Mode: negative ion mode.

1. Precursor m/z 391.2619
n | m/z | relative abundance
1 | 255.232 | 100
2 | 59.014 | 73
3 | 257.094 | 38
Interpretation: Best ion formula, uncertain: C21H40ClO4-. Energy setting: 27.5.

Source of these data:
Study organism: Rostellularia procumbens
MS platform: Q Exactive
Project: Reference metabolome of Rostellularia procumbens, several tissues, redundant spectra removed
